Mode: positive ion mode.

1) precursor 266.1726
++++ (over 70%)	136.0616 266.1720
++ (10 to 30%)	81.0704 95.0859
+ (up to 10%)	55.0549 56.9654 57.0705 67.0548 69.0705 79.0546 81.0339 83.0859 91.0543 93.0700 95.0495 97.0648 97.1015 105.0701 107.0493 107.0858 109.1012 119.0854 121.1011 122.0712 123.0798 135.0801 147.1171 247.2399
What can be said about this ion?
Composition C13H25NNaO3+; not identified further. This ion alone may not settle the call. RT = 2.6 min

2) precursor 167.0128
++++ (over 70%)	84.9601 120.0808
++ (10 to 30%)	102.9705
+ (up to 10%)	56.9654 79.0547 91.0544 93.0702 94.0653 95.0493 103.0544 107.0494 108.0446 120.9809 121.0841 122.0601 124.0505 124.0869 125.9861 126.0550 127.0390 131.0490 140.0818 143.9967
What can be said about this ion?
Likely calcium adduct ion: CaC5H7N2O2+. This scan alone may not settle the call. RT = 2.6 min

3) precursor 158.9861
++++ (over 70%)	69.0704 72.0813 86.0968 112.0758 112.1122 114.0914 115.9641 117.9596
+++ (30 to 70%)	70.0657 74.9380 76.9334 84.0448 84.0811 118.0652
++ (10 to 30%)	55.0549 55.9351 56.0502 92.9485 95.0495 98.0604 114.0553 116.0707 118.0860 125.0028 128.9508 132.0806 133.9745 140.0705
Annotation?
Likely inorganic or metal-containing ion. This scan alone may not settle the call. RT = 2.6 min

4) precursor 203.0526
++++ (over 70%)	203.0523 [C12H11OS+ precursor]
+++ (30 to 70%)	125.0055 [C6H5OS+ (piece *[S+]([O-])c1ccccc1)] 186.0495 [C12H10S+•]
++ (10 to 30%)	60.0451 185.0418 [C12H9S+ (loss of H2O)]
+ (up to 10%)	55.0552 67.0551 70.0656 72.0814 81.0340 [C5H5O+] 81.0705 84.0447 85.0286 86.0968 91.0544 [C7H7+] 94.0419 95.0494 [C6H7O+] 97.0109 [C5H5S+] 98.0603 105.0699 109.0108 [C6H5S+ (loss of C6H6O)] 119.0857 126.0549 138.0549 156.1014 160.0755 184.1332 187.0527
Identity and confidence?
[M+H]+ of C12H10OS, probably Diphenylsulfoxide, [O-][S+](c1ccccc1)c1ccccc1. RT = 2.6 min.
Ranked candidates for C12H10OS [M+H]+: Diphenylsulfoxide, [O-][S+](c1ccccc1)c1ccccc1: 77%; not listed: 23%

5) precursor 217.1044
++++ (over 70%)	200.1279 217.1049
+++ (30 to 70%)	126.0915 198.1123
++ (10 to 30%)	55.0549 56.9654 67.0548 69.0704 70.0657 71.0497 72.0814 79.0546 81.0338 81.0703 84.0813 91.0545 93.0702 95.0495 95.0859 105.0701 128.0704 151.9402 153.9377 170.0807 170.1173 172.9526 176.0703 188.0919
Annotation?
Low-mass fragments fit 126.0915 C7H12NO+, 105.0701 C8H9+, 93.0702 C7H9+, 91.0545 C7H7+, 81.0703 C6H9+, 79.0546 C6H7+, 67.0548 C5H7+, 55.0549 C4H7+. Often a marker: 91.0545 (benzyl or tropylium); isomers are possible. RT = 2.6 min

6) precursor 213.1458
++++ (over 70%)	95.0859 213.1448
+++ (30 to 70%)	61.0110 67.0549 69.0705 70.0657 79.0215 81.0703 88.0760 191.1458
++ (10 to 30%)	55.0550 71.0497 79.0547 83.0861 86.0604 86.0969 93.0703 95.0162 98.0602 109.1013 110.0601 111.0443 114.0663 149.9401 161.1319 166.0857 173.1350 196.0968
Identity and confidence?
Low-mass fragments fit 114.0663 C4H8N3O+. Formula candidates: C8H17N6O+, score 0.11. RT = 2.7 min

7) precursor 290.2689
++++ (over 70%)	290.2682 [C16H36NO3+ precursor]
+++ (30 to 70%)	88.0760 [C4H10NO+] 242.2473
++ (10 to 30%)	74.0605 [C3H8NO+]
+ (up to 10%)	55.0550 56.0502 [C3H6N+] 57.0705 [C4H9+] 58.0658 [C3H8N+] 60.0450 [C2H6NO+] 67.0549 [C5H7+] 71.0861 [C5H11+] 79.0546 [C6H7+] 81.0702 [C6H9+] 86.0603 [C4H8NO+] 90.9770 91.0544 93.0699 [C7H9+] 95.0858 [C7H11+] 105.0701 116.0705 118.0864 [C5H12NO2+] 122.0812 [C4H12NO3+] 127.0389 129.0545 243.2503 267.0579 269.0571 288.2892
Annotation?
Likely formula C16H35NO3 ([M+H]+, ion C16H36NO3+). RT = 2.7 min.
Ranked candidates for C16H35NO3 [M+H]+: N,N-bis(2-hydroxyethyl)dodecan-1-amine oxide, CCCCCCCCCCCC[N+]([O-])(CCO)CCO: 49%; not listed: 51%

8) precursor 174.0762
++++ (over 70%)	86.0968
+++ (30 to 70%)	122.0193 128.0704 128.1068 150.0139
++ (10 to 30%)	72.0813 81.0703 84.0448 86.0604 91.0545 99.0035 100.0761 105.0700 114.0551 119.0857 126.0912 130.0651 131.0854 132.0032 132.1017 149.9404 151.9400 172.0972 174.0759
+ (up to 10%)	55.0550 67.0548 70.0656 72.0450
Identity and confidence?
Likely formula C7H11NO4 ([M+H]+, ion C7H12NO4+). RT = 2.7 min

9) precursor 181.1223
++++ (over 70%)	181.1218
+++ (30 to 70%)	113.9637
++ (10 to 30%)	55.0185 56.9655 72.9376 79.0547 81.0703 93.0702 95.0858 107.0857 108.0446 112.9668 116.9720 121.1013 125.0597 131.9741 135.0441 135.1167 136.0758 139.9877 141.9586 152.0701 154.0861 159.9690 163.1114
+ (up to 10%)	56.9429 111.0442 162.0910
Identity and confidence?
Likely formula C11H16O2 ([M+H]+, ion C11H17O2+). RT = 2.7 min

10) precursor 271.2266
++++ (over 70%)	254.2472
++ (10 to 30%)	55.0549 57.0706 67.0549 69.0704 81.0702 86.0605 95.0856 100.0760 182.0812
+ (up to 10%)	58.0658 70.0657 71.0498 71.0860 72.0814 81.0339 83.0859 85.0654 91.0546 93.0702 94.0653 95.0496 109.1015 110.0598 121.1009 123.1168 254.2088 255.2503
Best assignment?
Composition C16H31O3+; not identified further. RT = 2.7 min

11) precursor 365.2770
++++ (over 70%)	365.2768 [C19H38N2NaO3+ precursor]
+++ (30 to 70%)	126.0528 [C4H9NNaO2+]
++ (10 to 30%)	55.0548 [C4H7+] 57.0706 [C4H9+] 67.0548 [C5H7+] 69.0705 [C5H9+] 81.0704 [C6H9+] 95.0859 [C7H11+] 138.0548 [C7H8NO2+] 240.2315 307.2711
+ (up to 10%)	70.0658 [C4H8N+] 71.0860 [C5H11+] 72.0814 [C4H10N+] 79.0546 [C6H7+] 83.0857 [C6H11+] 86.0966 [C5H12N+] 91.0547 [C7H7+] 93.0702 [C7H9+] 96.0449 [C5H6NO+] 96.0896 109.1012 [C8H13+] 144.0656 [C6H10NO3+] 168.0647 186.0763 204.0865 262.2134 347.2216
Annotation?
[M+Na]+ of C19H38N2O3; probably Lauramidopropyl betaine, CCCCCCCCCCCC(=O)NCCC[N+](C)(C)CC(=O)[O-] or a near isomer. RT = 2.7 min.
Ranked candidates for C19H38N2O3 [M+Na]+: Lauramidopropyl betaine, CCCCCCCCCCCC(=O)NCCC[N+](C)(C)CC(=O)[O-]: 89%; not listed: 11%

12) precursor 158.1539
++++ (over 70%)	158.1538 [C9H20NO+ precursor]
+++ (30 to 70%)	102.0916 [C5H12NO+ (loss of C4H8)]
++ (10 to 30%)	57.0706 [C4H9+] 74.9380 115.9642
+ (up to 10%)	55.0549 56.0502 [C3H6N+] 69.0705 [C5H9+ (loss of C4H11NO)] 70.0657 [C4H8N+ (loss of C5H12O)] 72.0813 [C4H10N+ (loss of C5H10O)] 76.9335 84.0450 84.0813 [C5H10N+ (loss of C4H10O)] 86.0968 [C5H12N+ (loss of C4H8O)] 92.9484 97.0653 103.0950 112.0759 112.1122 [C7H14N+ (loss of C2H6O)] 114.0914 [C6H12NO+ (loss of C3H8)] 116.0705 116.1072 117.9596 118.0652 118.0858 133.9746 135.9700 140.0702
Annotation?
Likely formula C9H19NO ([M+H]+, ion C9H20NO+). RT = 2.7 min

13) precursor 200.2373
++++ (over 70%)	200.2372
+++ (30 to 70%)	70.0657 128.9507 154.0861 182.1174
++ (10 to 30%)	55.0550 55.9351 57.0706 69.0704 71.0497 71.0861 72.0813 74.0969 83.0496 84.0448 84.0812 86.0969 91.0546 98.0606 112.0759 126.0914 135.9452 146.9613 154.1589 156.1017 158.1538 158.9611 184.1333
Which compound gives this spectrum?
Ion formula probably C13H30N+. RT = 2.7 min

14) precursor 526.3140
++++ (over 70%)	88.0397 [C3H6NO2+] 341.3043
+++ (30 to 70%)	57.0706 [C4H9+] 98.9845 [H4O4P+] 106.0501 [C3H8NO3+] 155.0102 [C3H8O5P+]
++ (10 to 30%)	60.0451 [C2H6NO+] 71.0861 [C5H11+] 81.0704 [C6H9+] 85.1016 [C6H13+] 95.0858 [C7H11+] 342.3075 421.2704
+ (up to 10%)	55.0550 [C4H7+] 57.0343 [C3H5O+] 67.0548 [C5H7+] 69.0704 [C5H9+] 70.0293 83.0861 [C6H11+] 97.1015 [C7H13+] 109.1014 [C8H13+] 123.1169 173.0208 [C3H10O6P+] 184.0731 260.0521 267.2677 354.2992 422.2737
What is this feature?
Composition C24H49NO9P+; not identified further. Class: Glycerophospholipids. RT = 2.7 min

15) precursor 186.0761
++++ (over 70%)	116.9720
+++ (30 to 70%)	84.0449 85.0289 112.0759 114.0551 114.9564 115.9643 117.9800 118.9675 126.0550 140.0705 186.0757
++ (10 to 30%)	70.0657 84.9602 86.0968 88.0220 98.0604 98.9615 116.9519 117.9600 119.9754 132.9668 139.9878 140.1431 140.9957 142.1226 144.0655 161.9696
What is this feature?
Composition C8H12NO4+; not identified further. Some main peaks are unassigned, so the spectrum may be mixed. RT = 2.8 min

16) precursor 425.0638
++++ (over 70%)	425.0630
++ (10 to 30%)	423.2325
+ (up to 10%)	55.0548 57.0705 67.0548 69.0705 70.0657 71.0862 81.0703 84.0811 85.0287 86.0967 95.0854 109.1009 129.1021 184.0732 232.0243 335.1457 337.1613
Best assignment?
Low-mass fragments fit 129.1021 C6H13N2O+, 109.1009 C8H13+, 95.0854 C7H11+, 86.0967 C5H12N+, 85.0287 C4H5O2+, 84.0811 C5H10N+, 81.0703 C6H9+, 71.0862 C5H11+, 70.0657 C4H8N+, 69.0705 C5H9+, 67.0548 C5H7+, 57.0705 C4H9+, 55.0548 C4H7+. Often a marker: 70.0657 (proline immonium); isomers are possible. RT = 2.8 min

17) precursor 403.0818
++++ (over 70%)	152.0619 [C12H8+•] 403.0815 [C24H19O2S2+ precursor]
++ (10 to 30%)	79.0548 [C6H7+] 81.0704 [C6H9+] 95.0860 153.0659 261.0733 [C18H13S+] 293.0626 310.0660 367.1950 401.3400
+ (up to 10%)	55.0550 [C4H7+] 57.0707 [C4H9+] 67.0550 [C5H7+] 69.0706 [C5H9+] 72.0814 91.0545 [C7H7+] 105.0702 [C8H9+] 107.0860 [C8H11+] 109.1013 141.0701 [C11H9+] 187.1230 230.1066 232.1328 278.0754 309.0400 [C18H13OS2+ (loss of C6H6O)] 326.0436 372.2054
What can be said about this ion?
Composition C24H19O2S2+; not identified further. This scan alone may not settle the call. RT = 2.8 min.
Ranked candidates: 1-(benzenesulfinyl)-4-[4-(benzenesulfinyl)phenyl]benzene, O=S(c1ccccc1)c1ccc(-c2ccc(S(=O)c3ccccc3)cc2)cc1 as [M+H]+: 39%; O=S(c1ccccc1)c1ccc([S+](=O)(c2ccccc2)c2ccccc2)cc1 as [M]+ (in silico): 3%; not listed: 58%

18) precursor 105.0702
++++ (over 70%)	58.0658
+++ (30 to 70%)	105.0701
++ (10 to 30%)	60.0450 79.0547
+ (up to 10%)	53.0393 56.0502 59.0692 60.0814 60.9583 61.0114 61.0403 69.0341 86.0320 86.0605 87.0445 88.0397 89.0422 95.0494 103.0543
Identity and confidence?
Ion formula probably C8H9+. This scan alone may not settle the call. Some main peaks are unassigned, so the spectrum may be mixed. RT = 2.8 min

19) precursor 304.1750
++++ (over 70%)	113.0598 [C6H9O2+]
+++ (30 to 70%)	302.3045
++ (10 to 30%)	69.0340 [C4H5O+] 88.0398 88.0761
+ (up to 10%)	55.0549 57.0706 [C4H9+] 67.0547 [C5H7+] 70.0657 79.0545 81.0704 [C6H9+] 91.0546 [C7H7+] 93.0703 [C7H9+] 95.0856 [C7H11+] 105.0701 [C8H9+] 106.0867 109.1013 114.0630 119.0855 154.9409 168.9910 172.9521 175.0011 184.9853 192.0067 281.1152 284.2940 302.2729
Identity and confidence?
Tentatively C=C(C)C(=O)OCCOCCOCCOC(=O)C(=C)C (C14H22O6, [M+NH4]+). RT = 2.8 min.
Ranked candidates for C14H22O6 [M+NH4]+: C=C(C)C(=O)OCCOCCOCCOC(=O)C(=C)C: 68%; not listed: 32%

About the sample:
Instrument: Q Exactive Plus
Run type: pooled QC
Method: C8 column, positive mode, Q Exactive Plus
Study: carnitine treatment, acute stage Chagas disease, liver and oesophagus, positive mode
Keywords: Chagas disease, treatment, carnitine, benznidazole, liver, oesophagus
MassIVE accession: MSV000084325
